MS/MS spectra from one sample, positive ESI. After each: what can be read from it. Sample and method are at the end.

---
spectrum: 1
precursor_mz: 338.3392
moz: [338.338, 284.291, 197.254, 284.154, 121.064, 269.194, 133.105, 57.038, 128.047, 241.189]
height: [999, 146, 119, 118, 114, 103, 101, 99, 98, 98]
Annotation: Best ion formula, uncertain: C22H44NO+. A better scan would help confirm this. Eluted at 14.0 min.

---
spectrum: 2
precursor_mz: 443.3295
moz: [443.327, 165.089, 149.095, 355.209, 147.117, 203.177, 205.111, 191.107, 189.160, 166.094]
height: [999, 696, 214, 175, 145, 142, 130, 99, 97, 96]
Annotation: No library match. Tentative formulas, best first: C24H47N2O3S+ 0.11. Eluted at 11.0 min.

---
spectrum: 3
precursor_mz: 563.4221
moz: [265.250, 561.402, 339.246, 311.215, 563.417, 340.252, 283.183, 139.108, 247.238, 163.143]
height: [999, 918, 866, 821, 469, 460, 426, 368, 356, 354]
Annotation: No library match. No formula scored well. Eluted at 12.8 min.

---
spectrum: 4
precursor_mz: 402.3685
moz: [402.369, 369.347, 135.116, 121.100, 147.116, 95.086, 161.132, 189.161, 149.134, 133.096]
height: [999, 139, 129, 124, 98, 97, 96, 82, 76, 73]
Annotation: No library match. Tentative formulas, best first: C27H48NO+ 0.63. If right, neutral C27H47NO, [M+H]+. If C27H48NO+: fragment formulas: 161.132 C12H17+, 149.134 C11H17+, 147.116 C11H15+, 135.116 C10H15+, 121.100 C9H13+, 95.086 C7H11+. Eluted at 14.7 min.

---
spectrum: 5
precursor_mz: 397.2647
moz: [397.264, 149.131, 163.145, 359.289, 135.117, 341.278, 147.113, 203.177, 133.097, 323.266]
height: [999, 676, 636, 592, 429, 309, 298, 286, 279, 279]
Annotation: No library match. No formula scored well. Neutral losses: C2H2O3 to 323.266. Eluted at 10.2 min.

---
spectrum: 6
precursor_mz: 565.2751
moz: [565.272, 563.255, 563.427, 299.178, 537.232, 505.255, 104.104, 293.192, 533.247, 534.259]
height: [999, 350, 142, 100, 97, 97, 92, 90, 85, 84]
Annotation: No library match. No formula scored well. Neutral losses: CH4O to 533.247, C2H4O2 to 505.255. Eluted at 11.8 min.

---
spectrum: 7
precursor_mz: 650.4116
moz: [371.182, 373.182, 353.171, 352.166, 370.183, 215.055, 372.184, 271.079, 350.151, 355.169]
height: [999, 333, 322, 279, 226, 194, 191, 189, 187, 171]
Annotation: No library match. Tentative formulas, best first: C32H60NO12+ 0.14. Eluted at 10.8 min.

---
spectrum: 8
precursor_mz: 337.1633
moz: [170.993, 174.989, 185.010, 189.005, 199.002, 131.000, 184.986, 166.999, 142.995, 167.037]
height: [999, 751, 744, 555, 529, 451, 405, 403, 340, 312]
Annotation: Reads as metal adduct ion. (p = 0.62). Eluted at 11.9 min.

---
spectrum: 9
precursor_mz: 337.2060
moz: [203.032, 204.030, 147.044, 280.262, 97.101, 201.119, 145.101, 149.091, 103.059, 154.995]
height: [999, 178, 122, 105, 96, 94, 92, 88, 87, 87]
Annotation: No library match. No formula scored well. Small ions: 97.101 C7H13+. Eluted at 10.9 min.

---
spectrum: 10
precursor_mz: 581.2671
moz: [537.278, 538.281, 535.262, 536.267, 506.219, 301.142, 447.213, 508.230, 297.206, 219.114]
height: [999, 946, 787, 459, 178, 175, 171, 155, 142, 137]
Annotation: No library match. No formula scored well. Neutral losses: CO2 to 537.278, CH2O2 to 535.262. Eluted at 11.8 min.

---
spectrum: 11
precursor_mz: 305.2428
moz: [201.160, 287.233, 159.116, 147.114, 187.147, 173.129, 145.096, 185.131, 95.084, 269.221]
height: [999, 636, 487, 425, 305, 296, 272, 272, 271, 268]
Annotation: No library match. Tentative formulas, best first: C15H33N2O4+ 0.84. If right, neutral C15H32N2O4, [M+H]+. If C15H33N2O4+: assigned ions: 287.233 C15H31N2O3+, 269.221 C15H29N2O2+, 201.160 C10H21N2O2+, 187.147 C14H19+, 173.129 C8H17N2O2+, 159.116 C12H15+, 147.114 C6H15N2O2+, 145.096 C6H13N2O2+, 95.084 C7H11+. Neutral losses: H2O to 287.233, 2 H2O to 269.221. Eluted at 10.5 min.

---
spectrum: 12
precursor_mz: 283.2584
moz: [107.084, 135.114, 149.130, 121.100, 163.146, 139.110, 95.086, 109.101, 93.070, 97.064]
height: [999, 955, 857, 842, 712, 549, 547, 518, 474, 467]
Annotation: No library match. No formula scored well. Eluted at 10.3 min.

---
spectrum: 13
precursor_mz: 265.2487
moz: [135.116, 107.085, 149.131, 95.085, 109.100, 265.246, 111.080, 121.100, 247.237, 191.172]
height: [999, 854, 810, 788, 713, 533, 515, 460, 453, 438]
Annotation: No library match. No formula scored well. Neutral losses: H2O to 247.237. Eluted at 10.3 min.

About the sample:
Source: Homo sapiens
Acquired on: maXis
Study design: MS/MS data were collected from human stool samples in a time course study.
Method: maXis instrument, MS/MS
Material: stool
Project: Human Stool Study from Human Stool
